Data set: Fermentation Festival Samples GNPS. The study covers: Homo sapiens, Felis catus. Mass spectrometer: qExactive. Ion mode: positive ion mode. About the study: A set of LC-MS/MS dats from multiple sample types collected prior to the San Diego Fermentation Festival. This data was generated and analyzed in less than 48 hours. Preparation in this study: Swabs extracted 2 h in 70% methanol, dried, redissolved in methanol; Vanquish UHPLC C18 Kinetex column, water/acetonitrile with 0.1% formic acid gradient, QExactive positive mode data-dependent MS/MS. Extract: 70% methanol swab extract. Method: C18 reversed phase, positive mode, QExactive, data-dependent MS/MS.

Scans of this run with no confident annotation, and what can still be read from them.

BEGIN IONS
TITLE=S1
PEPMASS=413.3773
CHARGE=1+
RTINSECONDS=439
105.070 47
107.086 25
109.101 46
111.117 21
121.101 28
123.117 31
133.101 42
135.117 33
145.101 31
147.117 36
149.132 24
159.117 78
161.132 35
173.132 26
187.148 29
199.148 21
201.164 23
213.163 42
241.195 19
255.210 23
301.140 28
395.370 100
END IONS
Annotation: By mass alone: 173.132 C13H17+, 161.132 C12H17+, 159.117 C12H15+, 149.132 C11H17+, 147.117 C11H15+, 145.101 C11H13+, 135.117 C10H15+, 133.101 C10H13+, 123.117 C9H15+, 111.117 C8H15+, 109.101 C8H13+, 107.086 C8H11+, 105.070 C8H9+.

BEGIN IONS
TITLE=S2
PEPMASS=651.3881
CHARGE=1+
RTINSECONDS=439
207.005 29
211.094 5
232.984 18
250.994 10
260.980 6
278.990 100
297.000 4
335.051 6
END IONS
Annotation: Not annotated.

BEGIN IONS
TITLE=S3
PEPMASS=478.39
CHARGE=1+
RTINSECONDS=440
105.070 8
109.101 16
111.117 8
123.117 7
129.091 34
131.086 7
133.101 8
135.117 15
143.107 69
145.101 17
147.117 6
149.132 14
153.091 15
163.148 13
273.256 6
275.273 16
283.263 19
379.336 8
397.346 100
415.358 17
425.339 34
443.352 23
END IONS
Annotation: By mass alone: 163.148 C12H19+, 149.132 C11H17+, 147.117 C11H15+, 145.101 C11H13+, 143.107 C8H15O2+, 135.117 C10H15+, 133.101 C10H13+, 131.086 C10H11+, 129.091 C7H13O2+, 123.117 C9H15+, 111.117 C8H15+, 109.101 C8H13+, 105.070 C8H9+.

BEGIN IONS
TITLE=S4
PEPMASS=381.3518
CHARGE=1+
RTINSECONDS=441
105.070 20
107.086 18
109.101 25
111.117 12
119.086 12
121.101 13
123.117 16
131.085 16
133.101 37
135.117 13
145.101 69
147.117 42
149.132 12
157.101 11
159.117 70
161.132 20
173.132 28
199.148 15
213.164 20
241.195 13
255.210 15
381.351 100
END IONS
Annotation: By mass alone: 173.132 C13H17+, 161.132 C12H17+, 159.117 C12H15+, 157.101 C12H13+, 149.132 C11H17+, 147.117 C11H15+, 145.101 C11H13+, 135.117 C10H15+, 133.101 C10H13+, 131.085 C10H11+, 123.117 C9H15+, 119.086 C9H11+, 111.117 C8H15+, 109.101 C8H13+, 107.086 C8H11+, 105.070 C8H9+.

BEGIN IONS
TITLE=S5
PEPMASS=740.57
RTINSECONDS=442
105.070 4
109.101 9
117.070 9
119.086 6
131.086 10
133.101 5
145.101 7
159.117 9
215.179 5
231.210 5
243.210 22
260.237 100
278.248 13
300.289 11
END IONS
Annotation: By mass alone: 159.117 C12H15+, 145.101 C11H13+, 133.101 C10H13+, 131.086 C10H11+, 119.086 C9H11+, 117.070 C9H9+, 109.101 C8H13+.

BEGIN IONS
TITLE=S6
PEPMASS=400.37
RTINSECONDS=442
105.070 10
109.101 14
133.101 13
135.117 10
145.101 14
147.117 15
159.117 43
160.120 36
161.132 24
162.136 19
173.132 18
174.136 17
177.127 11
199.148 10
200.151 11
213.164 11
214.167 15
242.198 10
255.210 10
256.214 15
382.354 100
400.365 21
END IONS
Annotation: By mass alone: 173.132 C13H17+, 161.132 C12H17+, 159.117 C12H15+, 147.117 C11H15+, 145.101 C11H13+, 135.117 C10H15+, 133.101 C10H13+, 109.101 C8H13+, 105.070 C8H9+.

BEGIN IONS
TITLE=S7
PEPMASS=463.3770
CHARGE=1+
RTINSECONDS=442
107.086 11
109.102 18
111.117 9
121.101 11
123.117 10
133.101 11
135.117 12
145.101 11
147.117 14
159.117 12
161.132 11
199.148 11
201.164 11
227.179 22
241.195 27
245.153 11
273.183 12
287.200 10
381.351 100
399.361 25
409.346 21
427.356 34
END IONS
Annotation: By mass alone: 161.132 C12H17+, 159.117 C12H15+, 147.117 C11H15+, 145.101 C11H13+, 135.117 C10H15+, 133.101 C10H13+, 123.117 C9H15+, 111.117 C8H15+, 109.102 C8H13+, 107.086 C8H11+.

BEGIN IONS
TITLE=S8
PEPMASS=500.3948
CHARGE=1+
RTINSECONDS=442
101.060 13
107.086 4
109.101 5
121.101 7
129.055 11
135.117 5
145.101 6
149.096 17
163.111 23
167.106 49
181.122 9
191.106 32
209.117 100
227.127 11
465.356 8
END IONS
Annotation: By mass alone: 163.111 C11H15O+, 149.096 C10H13O+, 145.101 C11H13+, 135.117 C10H15+, 129.055 C6H9O3+, 101.060 C5H9O2+.

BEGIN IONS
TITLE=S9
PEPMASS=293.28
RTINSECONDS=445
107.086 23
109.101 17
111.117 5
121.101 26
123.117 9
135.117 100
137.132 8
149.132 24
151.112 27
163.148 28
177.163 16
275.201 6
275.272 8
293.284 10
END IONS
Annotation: Not annotated.

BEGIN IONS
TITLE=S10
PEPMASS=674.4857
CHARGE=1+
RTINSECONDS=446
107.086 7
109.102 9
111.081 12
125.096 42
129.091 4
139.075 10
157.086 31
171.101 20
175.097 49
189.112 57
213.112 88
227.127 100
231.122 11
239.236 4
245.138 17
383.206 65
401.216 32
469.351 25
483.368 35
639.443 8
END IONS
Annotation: By mass alone: 171.101 C9H15O3+, 157.086 C8H13O3+, 125.096 C8H13O+, 111.081 C7H11O+, 109.102 C8H13+, 107.086 C8H11+.

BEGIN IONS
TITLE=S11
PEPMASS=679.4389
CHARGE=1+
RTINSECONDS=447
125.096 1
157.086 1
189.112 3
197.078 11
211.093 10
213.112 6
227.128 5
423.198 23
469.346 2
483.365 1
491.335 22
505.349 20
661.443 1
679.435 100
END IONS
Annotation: Unknown.

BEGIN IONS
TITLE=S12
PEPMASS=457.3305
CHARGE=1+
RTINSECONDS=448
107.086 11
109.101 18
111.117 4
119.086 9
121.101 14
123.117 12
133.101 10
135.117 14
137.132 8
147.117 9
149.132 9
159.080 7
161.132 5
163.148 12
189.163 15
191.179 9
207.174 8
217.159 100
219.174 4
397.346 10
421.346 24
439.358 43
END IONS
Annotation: By mass alone: 163.148 C12H19+, 149.132 C11H17+, 147.117 C11H15+, 137.132 C10H17+, 135.117 C10H15+, 133.101 C10H13+, 123.117 C9H15+, 119.086 C9H11+, 109.101 C8H13+, 107.086 C8H11+.

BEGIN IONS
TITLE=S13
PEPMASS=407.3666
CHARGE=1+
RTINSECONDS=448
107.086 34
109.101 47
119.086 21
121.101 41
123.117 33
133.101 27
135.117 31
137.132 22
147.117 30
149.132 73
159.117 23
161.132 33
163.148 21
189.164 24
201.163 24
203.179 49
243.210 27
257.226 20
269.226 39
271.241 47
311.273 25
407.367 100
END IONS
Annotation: By mass alone: 163.148 C12H19+, 161.132 C12H17+, 159.117 C12H15+, 149.132 C11H17+, 147.117 C11H15+, 137.132 C10H17+, 135.117 C10H15+, 133.101 C10H13+, 123.117 C9H15+, 119.086 C9H11+, 109.101 C8H13+, 107.086 C8H11+.

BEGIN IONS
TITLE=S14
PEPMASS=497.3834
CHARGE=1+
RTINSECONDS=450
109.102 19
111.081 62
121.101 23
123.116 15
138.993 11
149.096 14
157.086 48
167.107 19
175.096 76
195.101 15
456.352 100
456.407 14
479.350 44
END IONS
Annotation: By mass alone: 157.086 C8H13O3+, 149.096 C10H13O+, 123.116 C9H15+, 111.081 C7H11O+, 109.102 C8H13+.

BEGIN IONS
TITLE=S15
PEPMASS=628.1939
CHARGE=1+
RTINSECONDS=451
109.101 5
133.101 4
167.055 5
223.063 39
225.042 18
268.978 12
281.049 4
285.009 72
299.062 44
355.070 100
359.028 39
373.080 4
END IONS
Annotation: Likely siloxane background ion. (p = 0.95)
